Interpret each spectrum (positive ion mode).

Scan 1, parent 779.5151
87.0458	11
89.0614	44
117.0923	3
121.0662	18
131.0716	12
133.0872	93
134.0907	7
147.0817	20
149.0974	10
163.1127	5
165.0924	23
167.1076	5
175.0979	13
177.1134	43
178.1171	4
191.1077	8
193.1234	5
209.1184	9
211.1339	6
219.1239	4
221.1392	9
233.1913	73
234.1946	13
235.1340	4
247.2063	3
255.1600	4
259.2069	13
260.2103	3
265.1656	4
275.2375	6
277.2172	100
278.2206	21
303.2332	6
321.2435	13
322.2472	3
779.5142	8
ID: Ion formula probably C40H75O14+. It comes off at 6.6 min.
Assigned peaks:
  779.5142: C40H75O14+ (precursor)
  321.2435: C20H33O3+
  303.2332: C20H31O2+
  277.2172: C18H29O2+
  275.2375: C19H31O+
  265.1656: C12H25O6+
  259.2069: C18H27O+
  255.1600: C14H23O4+
  233.1913: C16H25O+
  221.1392: C10H21O5+
  211.1339: C12H19O3+
  209.1184: C12H17O3+
  193.1234: C12H17O2+
  191.1077: C12H15O2+
  177.1134: C8H17O4+
  175.0979: C8H15O4+
  167.1076: C10H15O2+
  165.0924: C10H13O2+
  163.1127: C11H15O+
  149.0974: C10H13O+
  147.0817: C10H11O+
  131.0716: C6H11O3+
  121.0662: C8H9O+

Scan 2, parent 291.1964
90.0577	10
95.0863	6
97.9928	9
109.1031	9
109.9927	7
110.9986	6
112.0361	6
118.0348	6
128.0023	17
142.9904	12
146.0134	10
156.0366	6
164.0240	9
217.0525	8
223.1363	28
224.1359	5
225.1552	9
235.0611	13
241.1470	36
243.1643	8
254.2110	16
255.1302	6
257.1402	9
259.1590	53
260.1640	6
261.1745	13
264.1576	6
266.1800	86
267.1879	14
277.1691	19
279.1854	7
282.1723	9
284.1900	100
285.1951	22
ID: Precursor loses C5H8 to 223.1363. Fragments with one fitting formula: 95.0863 C7H11+. It comes off at 6.3 min.

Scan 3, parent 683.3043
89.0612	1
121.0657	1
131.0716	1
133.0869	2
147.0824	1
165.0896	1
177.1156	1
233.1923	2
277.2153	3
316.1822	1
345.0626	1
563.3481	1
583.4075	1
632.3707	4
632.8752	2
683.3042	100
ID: Fragments with one fitting formula: 131.0716 C6H11O3+, 89.0612 C4H9O2+. Commonly read as 89.0612 (polyethylene glycol unit), though other structures fit. It comes off at 6.4 min.

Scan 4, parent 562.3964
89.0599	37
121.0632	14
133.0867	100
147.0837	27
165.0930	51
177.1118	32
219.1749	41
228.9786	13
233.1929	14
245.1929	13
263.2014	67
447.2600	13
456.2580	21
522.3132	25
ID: Likely formula C29H52O9 ([M+NH4]+, ion C29H56NO9+). Class: Benzene and substituted derivatives. This scan alone may not settle the call. It comes off at 6.5 min.
Assigned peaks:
  447.2600: C22H39O9+ loss of C7H17N
  263.2014: C17H27O2+
  245.1929: C17H25O+
  233.1929: C16H25O+
  219.1749: C15H23O+
  165.0930: C10H13O2+
  89.0599: C4H9O2+

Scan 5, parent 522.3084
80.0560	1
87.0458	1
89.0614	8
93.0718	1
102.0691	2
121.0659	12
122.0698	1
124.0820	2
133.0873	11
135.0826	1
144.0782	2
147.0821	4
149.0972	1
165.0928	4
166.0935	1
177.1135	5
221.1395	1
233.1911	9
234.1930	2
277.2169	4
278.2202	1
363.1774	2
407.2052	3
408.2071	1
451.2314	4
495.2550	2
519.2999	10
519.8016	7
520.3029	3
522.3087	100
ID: Fragments with one fitting formula: 121.0659 C8H9O+, 89.0614 C4H9O2+. Commonly read as 89.0614 (polyethylene glycol unit), though other structures fit. It comes off at 6.5 min.

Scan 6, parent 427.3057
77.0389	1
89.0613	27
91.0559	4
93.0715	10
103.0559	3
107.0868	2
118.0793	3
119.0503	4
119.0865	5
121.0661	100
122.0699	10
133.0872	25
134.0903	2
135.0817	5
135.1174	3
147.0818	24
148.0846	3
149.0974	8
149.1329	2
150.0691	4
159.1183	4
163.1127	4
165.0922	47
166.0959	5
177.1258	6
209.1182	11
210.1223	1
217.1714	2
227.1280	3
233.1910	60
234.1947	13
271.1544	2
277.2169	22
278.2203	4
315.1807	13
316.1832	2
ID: [M+H]+ of C24H42O6, probably CC(C)(C)CC(C)(C)c1ccc(OCCOCCOCCOCCOCCO)cc1. Class: Benzene and substituted derivatives. It comes off at 6.6 min.
Ranked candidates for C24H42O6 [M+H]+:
  CC(C)(C)CC(C)(C)c1ccc(OCCOCCOCCOCCOCCO)cc1: 0.72
  CCCCCC(C)(C)c1ccc(OCCOCCOCCOCCOCCO)cc1: 0.03
  none of these: 0.25
Assigned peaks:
  315.1807: C16H27O6+ (*c1ccc(OCCOCCOCCOCCOCCO)cc1)
  277.2169: C18H29O2+ (*CCOCCOc1ccc(C(C)(C)CC(C)(C)C)cc1)
  233.1910: C16H25O+ (*CCOc1ccc(C(C)(C)CC(C)(C)C)cc1)
  209.1182: C12H17O3+
  165.0922: C10H13O2+
  163.1127: C11H15O+
  149.0974: C10H13O+
  147.0818: C10H11O+
  135.0817: C9H11O+
  121.0661: C8H9O+
  119.0865: C9H11+
  119.0503: C8H7O+
  93.0715: C7H9+
  91.0559: C7H7+

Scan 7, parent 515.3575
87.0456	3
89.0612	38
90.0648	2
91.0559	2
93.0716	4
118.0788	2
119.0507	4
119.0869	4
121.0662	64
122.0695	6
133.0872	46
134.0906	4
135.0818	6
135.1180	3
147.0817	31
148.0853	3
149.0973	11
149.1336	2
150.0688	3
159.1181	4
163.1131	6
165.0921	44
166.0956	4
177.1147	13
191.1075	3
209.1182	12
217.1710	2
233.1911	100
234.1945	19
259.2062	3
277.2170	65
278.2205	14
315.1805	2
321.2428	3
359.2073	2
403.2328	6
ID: [M+H]+ of C28H50O8; best candidate, uncertain: CC(C)(C)CC(C)(C)c1ccc(OCCOCCOCCOCCOCCOCCOCCO)cc1. Class: Benzene and substituted derivatives. It comes off at 6.6 min.
Ranked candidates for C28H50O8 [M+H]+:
  CC(C)(C)CC(C)(C)c1ccc(OCCOCCOCCOCCOCCOCCOCCO)cc1: 0.65
  CCCCCCCCc1ccc(OCCOCCOCCOCCOCCOCCOCCO)cc1: 0.03
  none of these: 0.32
Assigned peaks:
  277.2170: C18H29O2+
  233.1911: C16H25O+
  209.1182: C12H17O3+
  165.0921: C10H13O2+
  163.1131: C11H15O+
  149.0973: C10H13O+
  147.0817: C10H11O+
  135.0818: C9H11O+
  121.0662: C8H9O+
  119.0869: C9H11+
  93.0716: C7H9+

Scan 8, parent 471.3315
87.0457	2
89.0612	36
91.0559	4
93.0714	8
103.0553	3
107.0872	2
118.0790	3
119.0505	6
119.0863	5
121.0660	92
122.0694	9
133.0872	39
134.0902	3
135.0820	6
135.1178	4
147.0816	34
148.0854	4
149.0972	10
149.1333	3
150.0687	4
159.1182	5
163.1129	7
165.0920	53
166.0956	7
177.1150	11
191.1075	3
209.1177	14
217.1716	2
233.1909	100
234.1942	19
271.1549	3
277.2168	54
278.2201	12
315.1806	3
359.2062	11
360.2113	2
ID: [M+H]+ of C26H46O7; best candidate, uncertain: CC(C)(C)CC(C)(C)c1ccc(OCCOCCOCCOCCOCCOCCO)cc1. Class: Benzene and substituted derivatives. It comes off at 6.6 min.
Ranked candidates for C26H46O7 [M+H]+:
  CC(C)(C)CC(C)(C)c1ccc(OCCOCCOCCOCCOCCOCCO)cc1: 0.64
  none of these: 0.36
Assigned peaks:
  277.2168: C18H29O2+ loss of C8H18O5
  233.1909: C16H25O+
  209.1177: C12H17O3+
  165.0920: C10H13O2+
  163.1129: C11H15O+
  159.1182: C12H15+
  149.0972: C10H13O+
  147.0816: C10H11O+
  135.0820: C9H11O+
  121.0660: C8H9O+
  119.0863: C9H11+
  119.0505: C8H7O+
  93.0714: C7H9+

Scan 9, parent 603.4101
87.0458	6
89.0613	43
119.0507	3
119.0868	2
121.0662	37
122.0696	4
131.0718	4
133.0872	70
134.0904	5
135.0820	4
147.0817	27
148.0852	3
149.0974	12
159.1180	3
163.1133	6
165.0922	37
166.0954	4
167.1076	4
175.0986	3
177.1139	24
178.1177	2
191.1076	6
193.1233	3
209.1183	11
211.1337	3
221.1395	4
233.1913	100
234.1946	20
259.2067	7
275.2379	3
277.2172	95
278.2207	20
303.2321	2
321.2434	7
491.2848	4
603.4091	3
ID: [M+H]+ of C32H58O10; best candidate, uncertain: Igepal CA, CC(C)(C)CC(C)(C)c1ccc(OCCOCCOCCOCCOCCOCCOCCOCCOCCO)cc1. Class: Benzene and substituted derivatives. It comes off at 6.6 min.
Ranked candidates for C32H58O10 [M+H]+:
  Igepal CA, CC(C)(C)CC(C)(C)c1ccc(OCCOCCOCCOCCOCCOCCOCCOCCOCCO)cc1: 0.55
  none of these: 0.45
Assigned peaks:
  603.4091: C32H59O10+ (precursor)
  321.2434: C20H33O3+
  277.2172: C18H29O2+
  259.2067: C18H27O+
  233.1913: C16H25O+
  209.1183: C12H17O3+
  191.1076: C12H15O2+
  177.1139: C8H17O4+
  165.0922: C10H13O2+
  163.1133: C11H15O+
  149.0974: C10H13O+
  147.0817: C10H11O+
  135.0820: C9H11O+
  121.0662: C8H9O+
  89.0613: C4H9O2+

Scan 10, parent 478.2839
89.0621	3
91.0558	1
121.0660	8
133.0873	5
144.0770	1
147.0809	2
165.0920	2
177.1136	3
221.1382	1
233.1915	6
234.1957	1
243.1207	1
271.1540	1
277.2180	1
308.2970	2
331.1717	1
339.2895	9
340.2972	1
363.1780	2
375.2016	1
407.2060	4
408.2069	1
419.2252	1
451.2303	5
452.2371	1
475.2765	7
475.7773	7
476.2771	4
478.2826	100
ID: Fragments with one fitting formula: 144.0770 C5H10N3O2+, 121.0660 C8H9O+, 91.0558 C7H7+. It comes off at 6.5 min.

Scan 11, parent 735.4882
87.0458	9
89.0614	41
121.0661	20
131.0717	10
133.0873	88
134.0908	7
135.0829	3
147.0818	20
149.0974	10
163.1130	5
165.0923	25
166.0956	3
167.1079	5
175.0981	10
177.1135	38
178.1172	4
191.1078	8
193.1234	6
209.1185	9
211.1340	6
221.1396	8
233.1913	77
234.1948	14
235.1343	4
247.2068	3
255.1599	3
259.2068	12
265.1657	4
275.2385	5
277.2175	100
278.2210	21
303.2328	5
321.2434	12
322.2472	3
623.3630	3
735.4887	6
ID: [M+H]+ of C38H70O13; a weak lead is CCCCCCCCc1ccc(OCCOCCOCCOCCOCCOCCOCCOCCOCCOCCOCCOCCO)cc1 or something close to it. It comes off at 6.6 min.
Ranked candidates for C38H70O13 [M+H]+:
  CC(C)(C)CC(C)(C)c1ccc(OCCOCCOCCOCCOCCOCCOCCOCCOCCOCCOCCOCCO)cc1: 0.30
  CCCCCCCCc1ccc(OCCOCCOCCOCCOCCOCCOCCOCCOCCOCCOCCOCCO)cc1: 0.16
  none of these: 0.54
Assigned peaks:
  735.4887: C38H71O13+ (precursor)
  321.2434: C20H33O3+
  303.2328: C20H31O2+
  277.2175: C18H29O2+
  275.2385: C19H31O+
  259.2068: C18H27O+
  233.1913: C16H25O+
  221.1396: C10H21O5+
  211.1340: C12H19O3+
  209.1185: C12H17O3+
  193.1234: C12H17O2+
  191.1078: C12H15O2+
  177.1135: C8H17O4+
  175.0981: C8H15O4+
  167.1079: C10H15O2+
  165.0923: C10H13O2+
  163.1130: C11H15O+
  149.0974: C10H13O+
  147.0818: C10H11O+
  131.0717: C6H11O3+
  121.0661: C8H9O+
  89.0614: C4H9O2+

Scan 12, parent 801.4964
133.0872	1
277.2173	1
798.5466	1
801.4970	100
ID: [M+Na]+ of C40H74O14; best candidate, uncertain: Triton X-100.13, CC(C)(C)CC(C)(C)c1ccc(OCCOCCOCCOCCOCCOCCOCCOCCOCCOCCOCCOCCOCCO)cc1. This ion alone may not settle the call. It comes off at 6.6 min.

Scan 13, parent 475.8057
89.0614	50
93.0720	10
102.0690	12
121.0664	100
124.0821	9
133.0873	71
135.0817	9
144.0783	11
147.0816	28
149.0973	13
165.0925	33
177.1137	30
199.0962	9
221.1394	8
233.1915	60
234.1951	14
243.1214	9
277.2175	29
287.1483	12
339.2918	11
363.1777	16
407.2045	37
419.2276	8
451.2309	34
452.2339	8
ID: Fragments with one fitting formula: 135.0817 C9H11O+, 121.0664 C8H9O+, 89.0614 C4H9O2+. Commonly read as 89.0614 (polyethylene glycol unit), though other structures fit. It comes off at 6.5 min.

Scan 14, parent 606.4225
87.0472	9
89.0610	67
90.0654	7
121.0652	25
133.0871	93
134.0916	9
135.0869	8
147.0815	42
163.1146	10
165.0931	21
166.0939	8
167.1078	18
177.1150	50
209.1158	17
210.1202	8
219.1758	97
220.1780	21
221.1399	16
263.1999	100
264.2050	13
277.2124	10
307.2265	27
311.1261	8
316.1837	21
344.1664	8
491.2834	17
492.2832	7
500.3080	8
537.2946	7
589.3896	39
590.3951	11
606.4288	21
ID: Composition C31H60NO10+; not identified further. It comes off at 6.5 min.
Assigned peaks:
  606.4288: C31H60NO10+ (precursor)
  492.2832: C23H42NO10+ loss of C8H18
  316.1837: C23H24O+•
  221.1399: C10H21O5+
  219.1758: C15H23O+
  177.1150: C11H15NO+•
  167.1078: C10H15O2+
  165.0931: C10H13O2+
  147.0815: C10H11O+
  121.0652: C8H9O+
  89.0610: C4H9O2+

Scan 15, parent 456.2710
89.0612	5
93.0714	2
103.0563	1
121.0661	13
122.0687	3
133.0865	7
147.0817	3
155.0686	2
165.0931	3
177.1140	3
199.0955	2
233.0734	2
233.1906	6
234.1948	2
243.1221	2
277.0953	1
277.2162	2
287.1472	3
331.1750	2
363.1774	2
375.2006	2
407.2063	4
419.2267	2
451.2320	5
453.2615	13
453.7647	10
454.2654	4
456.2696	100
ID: Fragments with one fitting formula: 165.0931 C10H13O2+, 121.0661 C8H9O+, 93.0714 C7H9+, 89.0612 C4H9O2+. Commonly read as 89.0612 (polyethylene glycol unit), though other structures fit. It comes off at 6.5 min.

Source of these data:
Sample origin: Homo sapiens
MS platform: maXis
Preparation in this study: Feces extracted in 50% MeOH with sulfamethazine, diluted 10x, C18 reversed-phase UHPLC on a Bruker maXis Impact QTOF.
Extract: 50% methanol
Material: feces
Treatment: with buffer
Clinical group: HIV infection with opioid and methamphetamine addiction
Method: C18 RP-UHPLC, Bruker maXis Impact
Dataset: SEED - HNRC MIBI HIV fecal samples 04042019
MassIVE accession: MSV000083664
